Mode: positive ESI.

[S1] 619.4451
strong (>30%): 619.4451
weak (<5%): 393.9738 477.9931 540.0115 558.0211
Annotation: Tentative composition C31H64NaO10+. This ion alone may not settle the call. RT 432 s.

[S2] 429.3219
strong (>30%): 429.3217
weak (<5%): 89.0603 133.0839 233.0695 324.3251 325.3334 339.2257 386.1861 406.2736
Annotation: Ion formula C24H45O6+; adduct and structure open. This scan alone may not settle the call. RT 425 s.

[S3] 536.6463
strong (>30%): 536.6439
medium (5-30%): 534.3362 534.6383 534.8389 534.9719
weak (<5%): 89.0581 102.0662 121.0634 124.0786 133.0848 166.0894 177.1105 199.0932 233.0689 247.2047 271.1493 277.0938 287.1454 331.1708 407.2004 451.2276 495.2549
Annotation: Reads as inorganic or metal-containing ion. This scan alone may not settle the call. RT 409 s.

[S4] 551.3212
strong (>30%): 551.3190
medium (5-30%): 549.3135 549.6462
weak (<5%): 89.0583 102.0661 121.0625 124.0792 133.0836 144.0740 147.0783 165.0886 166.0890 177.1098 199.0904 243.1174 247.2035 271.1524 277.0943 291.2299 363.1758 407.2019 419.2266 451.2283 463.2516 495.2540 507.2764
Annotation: Precursor loses C4H8 to 495.2540. By mass alone: 89.0583 C4H9O2+. Often a marker: 89.0583 (polyethylene glycol unit); isomers are possible. RT 408 s.

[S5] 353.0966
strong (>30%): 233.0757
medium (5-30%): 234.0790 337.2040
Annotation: Tentative composition C18H18NaO6+. This scan alone may not settle the call. Much of the strong signal is not assigned to this ion. RT 368 s.

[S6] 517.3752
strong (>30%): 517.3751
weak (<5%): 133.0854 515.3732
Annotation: Tentatively Dodecylheptaglycol, CCCCCCCCCCCCOCCOCCOCCOCCOCCOCCOCCO or a related isomer (C26H54O8, [M+Na]+). This scan alone may not settle the call. RT 423 s.
Structure candidates for C26H54O8 [M+Na]+, most likely first: Dodecylheptaglycol, CCCCCCCCCCCCOCCOCCOCCOCCOCCOCCOCCO 56%; something else 44%
Annotated peaks: 133.0854 C6H13O3+

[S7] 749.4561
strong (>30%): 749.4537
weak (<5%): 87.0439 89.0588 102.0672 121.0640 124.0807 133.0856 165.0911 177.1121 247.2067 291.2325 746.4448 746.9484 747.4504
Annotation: By mass alone: 89.0588 C4H9O2+, 87.0439 C4H7O2+. Often a marker: 89.0588 (polyethylene glycol unit); isomers are possible. RT 409 s.

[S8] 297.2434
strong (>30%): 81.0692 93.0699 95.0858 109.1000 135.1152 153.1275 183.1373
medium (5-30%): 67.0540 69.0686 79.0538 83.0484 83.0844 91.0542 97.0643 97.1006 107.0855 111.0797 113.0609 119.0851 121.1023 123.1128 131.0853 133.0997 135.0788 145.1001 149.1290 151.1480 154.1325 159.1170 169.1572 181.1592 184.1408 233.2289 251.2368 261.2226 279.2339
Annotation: Ion formula C18H33O3+; adduct and structure open. RT 421 s.
Annotated peaks: 279.2339 C18H31O2+; 261.2226 C18H29O+; 251.2368 C17H31O+; 233.2289 C17H29+; 183.1373 C11H19O2+; 181.1592 C12H21O+; 169.1572 C11H21O+; 159.1170 C12H15+; 153.1275 C10H17O+; 151.1480 C11H19+; 145.1001 C11H13+; 135.1152 C10H15+; 135.0788 C9H11O+; 133.0997 C10H13+; 131.0853 C10H11+; 121.1023 C9H13+; 119.0851 C9H11+; 113.0609 C6H9O2+; 111.0797 C7H11O+; 109.1000 C8H13+; 107.0855 C8H11+; 97.1006 C7H13+; 97.0643 C6H9O+; 95.0858 C7H11+; 93.0699 C7H9+; 91.0542 C7H7+; 83.0844 C6H11+; 83.0484 C5H7O+; 81.0692 C6H9+; 79.0538 C6H7+; 69.0686 C5H9+; 67.0540 C5H7+

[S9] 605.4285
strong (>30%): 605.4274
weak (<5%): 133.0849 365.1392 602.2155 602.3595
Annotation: Tentative composition C32H61O10+. This ion alone may not settle the call. RT 421 s.

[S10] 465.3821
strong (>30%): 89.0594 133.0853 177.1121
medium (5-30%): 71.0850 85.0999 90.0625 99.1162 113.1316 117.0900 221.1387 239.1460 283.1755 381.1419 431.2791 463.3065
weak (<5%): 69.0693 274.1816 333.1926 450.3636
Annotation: Tentatively CCCCCCCCCCCCCOCCOCCOCCOCCOCCOCCO or a related isomer (C25H52O7, [M+H]+). Likely class: Organooxygen compounds. RT 436 s.
Structure candidates for C25H52O7 [M+H]+, most likely first: CCCCCCCCCCCCCOCCOCCOCCOCCOCCOCCO 42%; CC(C)CCCCCCCCCCOCCOCCOCCOCCOCCOCCO 5%; something else 53%
Annotated peaks: 283.1755 C12H27O7+; 117.0900 C6H13O2+; 113.1316 C8H17+; 99.1162 C7H15+; 85.0999 C6H13+; 71.0850 C5H11+; 69.0693 C5H9+

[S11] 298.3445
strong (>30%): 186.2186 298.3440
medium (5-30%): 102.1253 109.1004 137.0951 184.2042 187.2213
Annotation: Ion formula C20H44N+; adduct and structure open. This scan alone may not settle the call. RT 388 s.

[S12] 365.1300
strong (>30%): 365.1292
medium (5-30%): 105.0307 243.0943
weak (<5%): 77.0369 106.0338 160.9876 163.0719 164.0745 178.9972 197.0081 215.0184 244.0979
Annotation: Candidate ion formulas, none certain: C16H21N4O4S+, score 0.12. RT 405 s.

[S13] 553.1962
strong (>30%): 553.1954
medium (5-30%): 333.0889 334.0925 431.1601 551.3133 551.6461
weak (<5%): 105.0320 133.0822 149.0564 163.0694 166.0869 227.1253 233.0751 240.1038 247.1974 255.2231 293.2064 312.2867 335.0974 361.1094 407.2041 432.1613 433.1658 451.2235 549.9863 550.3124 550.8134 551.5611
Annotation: Tentative composition C30H31O10+. The selected precursor is its M+2 isotope peak. RT 404 s.

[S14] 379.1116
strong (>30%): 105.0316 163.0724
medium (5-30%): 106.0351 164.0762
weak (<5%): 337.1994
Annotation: Tentative composition C20H20NaO6+. This scan alone may not settle the call. RT 395 s.
Annotated peaks: 163.0724 C8H12NaO2+; 105.0316 C5H6NaO+

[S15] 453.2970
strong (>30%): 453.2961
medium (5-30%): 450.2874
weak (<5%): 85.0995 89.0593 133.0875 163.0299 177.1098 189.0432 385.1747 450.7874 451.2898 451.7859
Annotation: By mass alone: 89.0593 C4H9O2+, 85.0995 C6H13+. Often a marker: 89.0593 (polyethylene glycol unit); isomers are possible. RT 426 s.

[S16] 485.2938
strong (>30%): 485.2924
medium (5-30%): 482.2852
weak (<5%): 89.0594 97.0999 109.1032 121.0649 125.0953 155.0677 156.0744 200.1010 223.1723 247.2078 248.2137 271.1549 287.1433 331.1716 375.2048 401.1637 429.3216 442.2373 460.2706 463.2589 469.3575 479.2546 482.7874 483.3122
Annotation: By mass alone: 109.1032 C8H13+, 97.0999 C7H13+, 89.0594 C4H9O2+. Often a marker: 89.0594 (polyethylene glycol unit); isomers are possible. RT 418 s.

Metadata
Species: Homo sapiens
Mass spectrometer: maXis
Treatment: before probiotic supplement
Material: rectal swab
Clinical group: pregnant
Method: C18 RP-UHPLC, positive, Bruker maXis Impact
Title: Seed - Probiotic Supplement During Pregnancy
